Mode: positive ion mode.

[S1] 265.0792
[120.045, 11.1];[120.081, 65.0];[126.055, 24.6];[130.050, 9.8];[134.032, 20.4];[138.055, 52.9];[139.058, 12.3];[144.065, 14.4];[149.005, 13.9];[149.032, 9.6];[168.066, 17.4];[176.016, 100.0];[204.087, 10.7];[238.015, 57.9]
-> Tentative composition C10H14N2NaO5+. This scan alone may not settle the call. Confidence 0.90. Retention time: 32 s.
Assigned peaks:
- m/z 168.066 C8H10NO3+ (C2H4NNaO2 lost)
- m/z 149.032 C5H6N2NaO2+ (C5H8O3 lost)
- m/z 144.065 C6H10NO3+ (C4H4NNaO2 lost)
- m/z 138.055 C7H8NO2+ (C3H6NNaO3 lost)
- m/z 130.050 C5H8NO3+ (C5H6NNaO2 lost)
- m/z 126.055 C6H8NO2+ (C4H6NNaO3 lost)
- m/z 120.081 C8H10N+ (C2H4NNaO5 lost)
- m/z 120.045 C7H6NO+ (C3H8NNaO4 lost)

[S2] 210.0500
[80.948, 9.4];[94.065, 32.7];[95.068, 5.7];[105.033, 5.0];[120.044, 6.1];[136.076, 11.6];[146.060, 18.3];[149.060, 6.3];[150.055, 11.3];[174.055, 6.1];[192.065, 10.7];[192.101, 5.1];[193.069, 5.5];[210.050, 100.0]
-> Formula: undetermined. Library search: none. Retention time: 32 s.

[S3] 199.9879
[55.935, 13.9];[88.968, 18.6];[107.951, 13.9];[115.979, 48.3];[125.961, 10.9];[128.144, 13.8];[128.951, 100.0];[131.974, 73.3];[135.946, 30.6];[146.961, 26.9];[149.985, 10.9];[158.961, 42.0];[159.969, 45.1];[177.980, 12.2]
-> Reads as inorganic or metal-containing ion. Confidence 0.80. Retention time: 33 s.

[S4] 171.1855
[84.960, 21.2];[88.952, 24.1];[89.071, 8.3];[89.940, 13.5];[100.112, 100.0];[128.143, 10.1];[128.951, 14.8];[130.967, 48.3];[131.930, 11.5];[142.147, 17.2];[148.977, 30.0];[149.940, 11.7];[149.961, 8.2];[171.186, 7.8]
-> Tentative composition C10H23N2+. Some main peaks are unassigned, so the spectrum may be mixed. Retention time: 33 s.

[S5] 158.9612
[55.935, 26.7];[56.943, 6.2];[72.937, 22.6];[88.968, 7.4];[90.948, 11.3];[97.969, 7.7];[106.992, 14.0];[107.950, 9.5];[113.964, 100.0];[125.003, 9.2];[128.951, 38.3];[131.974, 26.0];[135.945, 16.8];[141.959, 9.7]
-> Reads as inorganic or metal-containing ion. Confidence 0.80. Retention time: 37 s.

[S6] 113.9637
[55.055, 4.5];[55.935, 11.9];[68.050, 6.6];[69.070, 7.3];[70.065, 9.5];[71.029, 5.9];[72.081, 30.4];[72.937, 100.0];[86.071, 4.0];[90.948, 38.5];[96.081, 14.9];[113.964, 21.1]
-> Likely iron adduct ion: FeC2H4NO+. Confidence 0.97. Retention time: 37 s.

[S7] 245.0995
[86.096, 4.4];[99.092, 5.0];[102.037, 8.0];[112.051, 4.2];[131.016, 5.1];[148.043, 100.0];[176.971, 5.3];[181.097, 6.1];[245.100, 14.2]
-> Tentative composition C9H18NaO6+. This ion alone may not settle the call. Some main peaks are unassigned, so the spectrum may be mixed. Retention time: 37 s.

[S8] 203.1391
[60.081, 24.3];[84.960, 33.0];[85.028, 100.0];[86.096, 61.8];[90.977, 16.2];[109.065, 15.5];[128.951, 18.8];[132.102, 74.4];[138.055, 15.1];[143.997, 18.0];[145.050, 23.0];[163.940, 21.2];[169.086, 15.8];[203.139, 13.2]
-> Composition C9H19N2O3+; not identified further. This scan alone may not settle the call. Confidence 0.95. Retention time: 37 s.
Assigned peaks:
- m/z 203.139 C9H19N2O3+ (precursor)
- m/z 132.102 C6H14NO2+ (C3H5NO lost)
- m/z 109.065 C7H9O+ (C2H10N2O2 lost)
- m/z 86.096 C5H12N+ (C4H7NO3 lost)
- m/z 85.028 C4H5O2+ (C5H14N2O lost)
- m/z 60.081 C3H10N+ (C6H9NO3 lost)

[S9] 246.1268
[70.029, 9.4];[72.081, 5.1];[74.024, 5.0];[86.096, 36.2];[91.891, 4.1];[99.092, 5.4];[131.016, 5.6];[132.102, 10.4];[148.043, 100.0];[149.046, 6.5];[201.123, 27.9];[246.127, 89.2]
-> Fragments with one fitting formula: 132.102 C6H14NO2+, 99.092 C5H11N2+, 86.096 C5H12N+, 74.024 C2H4NO2+, 72.081 C4H10N+, 70.029 C3H4NO+. Formula candidates: C10H20N3O2S+ (61% of fragment height). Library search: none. Retention time: 38 s.

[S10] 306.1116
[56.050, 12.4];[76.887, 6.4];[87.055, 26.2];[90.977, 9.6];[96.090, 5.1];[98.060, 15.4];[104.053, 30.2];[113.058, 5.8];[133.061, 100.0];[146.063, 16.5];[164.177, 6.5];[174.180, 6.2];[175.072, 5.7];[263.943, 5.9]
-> [M+H]+ of C11H19N3O5S; a weak lead is N(alpha)-acetyl-methionyl-asparagine, CSCCC(NC(C)=O)C(=O)NC(CC(N)=O)C(=O)O or something close to it. Likely class: Carboxylic acids and derivatives. Confidence 0.66. Retention time: 38 s.
Possible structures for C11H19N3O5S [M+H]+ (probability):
- N(alpha)-acetyl-methionyl-asparagine, CSCCC(NC(C)=O)C(=O)NC(CC(N)=O)C(=O)O (0.66)
- other (0.34)
Assigned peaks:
- m/z 175.072 C6H11N2O4+ (C5H9NOS lost)
- m/z 146.063 C6H12NOS+ (C5H8N2O4 lost)
- m/z 133.061 C4H9N2O3+ (C7H11NO2S lost)
- m/z 104.053 C4H10NS+
- m/z 98.060 C5H8NO+
- m/z 87.055 C3H7N2O+
- m/z 56.050 C3H6N+

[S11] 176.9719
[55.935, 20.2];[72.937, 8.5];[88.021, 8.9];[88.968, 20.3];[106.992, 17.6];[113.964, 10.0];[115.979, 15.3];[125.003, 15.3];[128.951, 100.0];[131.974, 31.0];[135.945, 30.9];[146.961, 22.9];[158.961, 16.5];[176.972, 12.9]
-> Reads as inorganic or metal-containing ion. Confidence 0.80. Retention time: 39 s.

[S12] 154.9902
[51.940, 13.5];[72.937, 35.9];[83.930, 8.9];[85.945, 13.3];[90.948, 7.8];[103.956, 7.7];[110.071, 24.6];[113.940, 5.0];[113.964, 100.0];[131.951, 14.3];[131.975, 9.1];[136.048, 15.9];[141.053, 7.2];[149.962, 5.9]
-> Reads as inorganic or metal-containing ion. Confidence 0.80. Retention time: 40 s.

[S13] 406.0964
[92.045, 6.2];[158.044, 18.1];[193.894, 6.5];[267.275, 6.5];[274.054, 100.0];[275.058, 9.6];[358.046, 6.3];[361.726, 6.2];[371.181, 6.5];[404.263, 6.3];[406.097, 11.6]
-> Likely S-N6-succinyladenosine, O=C(O)CC(Nc1ncnc2c1ncn2C1OC(CO)C(O)C1O)C(=O)O (C14H17N5O8, [M+Na]+). Likely class: Purine nucleosides. This ion alone may not settle the call. Confidence 0.90. Retention time: 41 s.
Assigned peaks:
- m/z 406.097 C14H17N5NaO8+ (precursor)
- m/z 274.054 C9H9N5NaO4+ (C5H8O4 lost)
- m/z 158.044 C5H5N5Na+

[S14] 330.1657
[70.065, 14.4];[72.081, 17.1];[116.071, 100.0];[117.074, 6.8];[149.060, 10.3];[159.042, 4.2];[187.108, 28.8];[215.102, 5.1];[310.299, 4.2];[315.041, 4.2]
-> [M+H]+ of C14H23N3O6; a weak lead is Asp-Val-Pro, CC(C)C(NC(=O)C(N)CC(=O)O)C(=O)N1CCCC1C(=O)O or something close to it. Likely class: Carboxylic acids and derivatives. Confidence 0.66. Retention time: 43 s.
Possible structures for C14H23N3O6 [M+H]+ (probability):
- Asp-Val-Pro, CC(C)C(NC(=O)C(N)CC(=O)O)C(=O)N1CCCC1C(=O)O (0.66)
- other (0.34)
Assigned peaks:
- m/z 215.102 C9H15N2O4+ (C5H9NO2 lost)
- m/z 187.108 C8H15N2O3+ (C6H9NO3 lost)
- m/z 149.060 C9H9O2+ (C5H15N3O4 lost)
- m/z 116.071 C5H10NO2+
- m/z 72.081 C4H10N+
- m/z 70.065 C4H8N+

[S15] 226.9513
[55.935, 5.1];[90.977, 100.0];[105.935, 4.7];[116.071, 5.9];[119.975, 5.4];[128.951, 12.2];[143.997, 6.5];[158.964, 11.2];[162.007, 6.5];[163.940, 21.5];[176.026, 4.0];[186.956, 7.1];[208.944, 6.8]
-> Reads as inorganic or metal-containing ion. Confidence 0.80. Retention time: 46 s.

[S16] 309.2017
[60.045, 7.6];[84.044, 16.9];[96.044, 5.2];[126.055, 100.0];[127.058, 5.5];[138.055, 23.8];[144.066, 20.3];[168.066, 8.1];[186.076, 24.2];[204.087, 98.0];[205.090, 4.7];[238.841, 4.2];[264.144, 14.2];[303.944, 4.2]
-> [M+NH4]+ of C13H25NO6; a weak lead is CCCC(C)OC1OC(CO)C(O)C(O)C1NC(C)=O or something close to it. Likely class: Organooxygen compounds. Confidence 0.52. Retention time: 48 s.
Possible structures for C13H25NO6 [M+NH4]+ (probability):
- CCCC(C)OC1OC(CO)C(O)C(O)C1NC(C)=O (0.24)
- CCCCCOC1OC(CO)C(O)C(O)C1NC(C)=O (0.17)
- CC(=O)NC1C(OCCC(C)C)OC(CO)C(O)C1O (0.06)
- CCC(C)(C)OC1OC(CO)C(O)C(O)C1NC(C)=O (0.03)
- other (0.50)
Assigned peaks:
- m/z 264.144 C11H22NO6+ (C2H7N lost)
- m/z 168.066 C8H10NO3+ (C5H19NO3 lost)
- m/z 144.066 C6H10NO3+ (C7H19NO3 lost)
- m/z 138.055 C7H8NO2+ (C6H21NO4 lost)
- m/z 126.055 C6H8NO2+ (C7H21NO4 lost)
- m/z 96.044 C5H6NO+
- m/z 84.044 C4H6NO+
- m/z 60.045 C2H6NO+

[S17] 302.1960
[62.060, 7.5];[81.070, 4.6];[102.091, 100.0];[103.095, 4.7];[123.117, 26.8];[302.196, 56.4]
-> [M+H]+ of C15H27NO5; best candidate, uncertain: CC1(C)CC(OC(=O)CCC(=O)O)CC(C)(C)N1CCO. Confidence 0.66. Retention time: 49 s.
Possible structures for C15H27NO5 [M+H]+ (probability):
- CC1(C)CC(OC(=O)CCC(=O)O)CC(C)(C)N1CCO (0.66)
- CC1(C)CC(O)CC(C)(C)N1CCOC(=O)CCC(=O)O (0.05)
- CCON1C(C)(C)CC(OC(=O)CCC(=O)O)CC1(C)C (0.04)
- CC(O)N1C(C)(C)CC(OC(=O)CCC(=O)O)CC1(C)C (0.03)
- other (0.22)
Assigned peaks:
- m/z 302.196 C15H28NO5+ (precursor)
- m/z 123.117 C9H15+ (C6H13NO5 lost)
- m/z 102.091 C5H12NO+
- m/z 81.070 C6H9+
- m/z 62.060 C2H8NO+

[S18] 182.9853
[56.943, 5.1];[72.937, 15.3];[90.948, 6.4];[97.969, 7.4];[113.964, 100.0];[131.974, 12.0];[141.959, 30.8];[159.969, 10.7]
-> Reads as inorganic or metal-containing ion. Confidence 0.80. Retention time: 50 s.

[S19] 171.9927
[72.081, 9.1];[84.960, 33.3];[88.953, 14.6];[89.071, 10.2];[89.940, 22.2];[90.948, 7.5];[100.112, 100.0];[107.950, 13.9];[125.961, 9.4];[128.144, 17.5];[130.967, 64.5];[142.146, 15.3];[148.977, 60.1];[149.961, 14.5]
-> Reads as inorganic or metal-containing ion. Confidence 0.80. Retention time: 50 s.

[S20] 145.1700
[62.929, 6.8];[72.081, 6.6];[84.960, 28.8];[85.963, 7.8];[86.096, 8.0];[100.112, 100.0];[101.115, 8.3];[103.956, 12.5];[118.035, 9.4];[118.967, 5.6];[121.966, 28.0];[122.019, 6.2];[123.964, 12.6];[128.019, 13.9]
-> Ion C8H21N2+, likely [M+H]+ of C8H20N2; structure open. Likely class: Organonitrogen compounds. Confidence 0.90. Retention time: 51 s.
Possible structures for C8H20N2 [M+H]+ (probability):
- N,N'-diethylbutane-1,4-diamine, CCNCCCCNCC (0.27)
- other (0.73)
Assigned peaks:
- m/z 100.112 C6H14N+ (C2H7N lost)
- m/z 86.096 C5H12N+ (C3H9N lost)
- m/z 72.081 C4H10N+ (C4H11N lost)

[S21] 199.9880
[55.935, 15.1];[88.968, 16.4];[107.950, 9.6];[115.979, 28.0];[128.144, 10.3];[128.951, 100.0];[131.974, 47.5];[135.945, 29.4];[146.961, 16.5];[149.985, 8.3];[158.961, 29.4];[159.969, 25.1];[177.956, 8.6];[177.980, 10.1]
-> Reads as inorganic or metal-containing ion. Confidence 0.80. Retention time: 54 s.

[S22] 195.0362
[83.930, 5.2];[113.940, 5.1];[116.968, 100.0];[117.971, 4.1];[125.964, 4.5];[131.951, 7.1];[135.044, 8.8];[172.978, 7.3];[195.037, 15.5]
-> Reads as inorganic or metal-containing ion. Confidence 0.80. Retention time: 55 s.

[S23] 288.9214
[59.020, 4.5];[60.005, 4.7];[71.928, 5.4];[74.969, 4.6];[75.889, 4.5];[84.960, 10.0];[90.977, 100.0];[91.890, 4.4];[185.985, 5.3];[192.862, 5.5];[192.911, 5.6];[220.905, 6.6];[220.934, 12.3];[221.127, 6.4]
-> Reads as inorganic or metal-containing ion. Confidence 0.65. Retention time: 55 s.

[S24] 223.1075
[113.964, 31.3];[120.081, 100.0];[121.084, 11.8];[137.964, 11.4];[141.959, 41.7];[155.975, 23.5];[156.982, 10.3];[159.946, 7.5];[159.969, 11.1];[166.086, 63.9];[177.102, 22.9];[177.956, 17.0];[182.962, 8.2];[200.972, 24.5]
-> [M+H]+ of C11H14N2O3; probably Glycyl-phenylalanine, NCC(=O)NC(Cc1ccccc1)C(=O)O or a near isomer. Likely class: Carboxylic acids and derivatives. Confidence 0.87. Retention time: 57 s.
Possible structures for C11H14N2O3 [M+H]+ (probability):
- Glycyl-phenylalanine, NCC(=O)NC(Cc1ccccc1)C(=O)O (0.87)
- other (0.13)
Assigned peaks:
- m/z 177.102 C10H13N2O+ (CH2O2 lost)
- m/z 166.086 C9H12NO2+ (C2H3NO lost)
- m/z 120.081 C8H10N+ (C3H5NO3 lost)

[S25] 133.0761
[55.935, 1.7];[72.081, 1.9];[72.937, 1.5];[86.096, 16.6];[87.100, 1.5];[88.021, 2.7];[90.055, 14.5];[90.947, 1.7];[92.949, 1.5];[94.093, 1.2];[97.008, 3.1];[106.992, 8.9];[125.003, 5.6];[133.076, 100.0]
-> Formula: undetermined. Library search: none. Retention time: 57 s.

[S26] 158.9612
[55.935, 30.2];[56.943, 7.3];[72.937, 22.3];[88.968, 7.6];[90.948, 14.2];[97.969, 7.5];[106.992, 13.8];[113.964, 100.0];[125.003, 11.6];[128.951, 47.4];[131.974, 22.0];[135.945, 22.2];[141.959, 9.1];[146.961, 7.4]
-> Reads as inorganic or metal-containing ion. Confidence 0.80. Retention time: 57 s.

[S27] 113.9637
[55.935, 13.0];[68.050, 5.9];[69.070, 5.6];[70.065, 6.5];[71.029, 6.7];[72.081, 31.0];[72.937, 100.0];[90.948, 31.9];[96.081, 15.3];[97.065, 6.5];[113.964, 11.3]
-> Likely iron adduct ion: FeC2H4NO+. Confidence 0.97. Retention time: 58 s.

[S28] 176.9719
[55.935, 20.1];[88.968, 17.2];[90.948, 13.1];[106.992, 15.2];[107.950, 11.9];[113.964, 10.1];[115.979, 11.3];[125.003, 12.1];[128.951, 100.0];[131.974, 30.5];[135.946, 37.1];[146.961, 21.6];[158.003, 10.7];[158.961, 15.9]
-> Reads as inorganic or metal-containing ion. Confidence 0.80. Retention time: 60 s.

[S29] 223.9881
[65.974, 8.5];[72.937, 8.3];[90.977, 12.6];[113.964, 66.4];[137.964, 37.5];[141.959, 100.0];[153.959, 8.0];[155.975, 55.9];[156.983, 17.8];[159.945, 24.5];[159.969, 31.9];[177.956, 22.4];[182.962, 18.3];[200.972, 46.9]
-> Reads as inorganic or metal-containing ion. Confidence 0.80. Retention time: 64 s.

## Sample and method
Organism: Mus sp.
MS platform: Q Exactive
Sample: material: small intestine lumen contents
Data set: Mice GI lumen contents
